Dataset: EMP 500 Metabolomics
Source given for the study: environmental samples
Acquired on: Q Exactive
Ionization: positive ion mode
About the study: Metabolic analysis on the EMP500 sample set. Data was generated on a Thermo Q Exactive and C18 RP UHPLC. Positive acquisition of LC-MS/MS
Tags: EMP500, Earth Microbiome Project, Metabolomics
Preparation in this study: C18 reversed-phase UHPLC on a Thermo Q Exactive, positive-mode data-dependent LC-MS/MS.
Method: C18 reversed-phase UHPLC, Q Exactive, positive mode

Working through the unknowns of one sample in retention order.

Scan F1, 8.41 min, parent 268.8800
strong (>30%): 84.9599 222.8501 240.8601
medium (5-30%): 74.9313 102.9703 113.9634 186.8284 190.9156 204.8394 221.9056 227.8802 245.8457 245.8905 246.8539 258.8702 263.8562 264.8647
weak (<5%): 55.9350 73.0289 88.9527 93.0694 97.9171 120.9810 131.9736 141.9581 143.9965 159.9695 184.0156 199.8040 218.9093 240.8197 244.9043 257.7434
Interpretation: Reads as inorganic or metal-containing ion. Confidence 0.80.

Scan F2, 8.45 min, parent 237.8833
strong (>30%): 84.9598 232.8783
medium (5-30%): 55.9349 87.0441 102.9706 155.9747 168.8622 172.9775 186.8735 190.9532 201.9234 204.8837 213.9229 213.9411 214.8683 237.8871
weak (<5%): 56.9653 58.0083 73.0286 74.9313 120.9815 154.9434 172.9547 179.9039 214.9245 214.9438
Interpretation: Reads as inorganic or metal-containing ion. Confidence 0.80.

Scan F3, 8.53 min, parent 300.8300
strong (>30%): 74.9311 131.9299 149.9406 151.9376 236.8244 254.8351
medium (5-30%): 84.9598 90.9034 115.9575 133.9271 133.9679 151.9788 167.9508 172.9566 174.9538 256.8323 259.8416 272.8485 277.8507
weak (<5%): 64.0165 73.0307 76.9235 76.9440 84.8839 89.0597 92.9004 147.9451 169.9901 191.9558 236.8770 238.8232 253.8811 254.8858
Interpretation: Reads as inorganic or metal-containing ion. Confidence 0.80.

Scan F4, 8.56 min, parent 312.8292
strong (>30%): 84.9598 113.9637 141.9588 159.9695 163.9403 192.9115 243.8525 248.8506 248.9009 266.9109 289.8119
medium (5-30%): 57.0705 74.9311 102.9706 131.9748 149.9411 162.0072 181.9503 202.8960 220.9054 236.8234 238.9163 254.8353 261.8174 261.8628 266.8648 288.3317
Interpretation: Reads as inorganic or metal-containing ion. Confidence 0.65.

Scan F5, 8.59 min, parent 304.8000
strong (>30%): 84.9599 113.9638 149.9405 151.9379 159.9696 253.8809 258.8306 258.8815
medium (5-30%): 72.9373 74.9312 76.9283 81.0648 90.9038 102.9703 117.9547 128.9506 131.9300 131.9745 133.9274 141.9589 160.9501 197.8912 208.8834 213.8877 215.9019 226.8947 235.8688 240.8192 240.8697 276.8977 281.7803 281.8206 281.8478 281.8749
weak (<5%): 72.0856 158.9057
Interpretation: Reads as inorganic or metal-containing ion. Confidence 0.65.

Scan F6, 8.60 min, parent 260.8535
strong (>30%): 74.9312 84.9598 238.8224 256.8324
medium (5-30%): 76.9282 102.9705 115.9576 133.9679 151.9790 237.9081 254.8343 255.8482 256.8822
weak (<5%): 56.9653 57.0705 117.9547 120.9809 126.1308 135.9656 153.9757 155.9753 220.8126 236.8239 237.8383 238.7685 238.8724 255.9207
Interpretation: Reads as inorganic or metal-containing ion. Confidence 0.80.

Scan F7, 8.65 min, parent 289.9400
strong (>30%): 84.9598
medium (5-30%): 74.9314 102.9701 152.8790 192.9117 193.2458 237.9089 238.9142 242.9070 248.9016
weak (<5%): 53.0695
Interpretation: Reads as inorganic or metal-containing ion. Confidence 0.65.

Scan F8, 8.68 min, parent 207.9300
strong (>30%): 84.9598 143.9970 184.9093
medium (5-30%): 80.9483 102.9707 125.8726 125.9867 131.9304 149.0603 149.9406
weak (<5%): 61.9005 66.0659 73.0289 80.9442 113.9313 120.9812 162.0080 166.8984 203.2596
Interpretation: Reads as inorganic or metal-containing ion. Confidence 0.80.
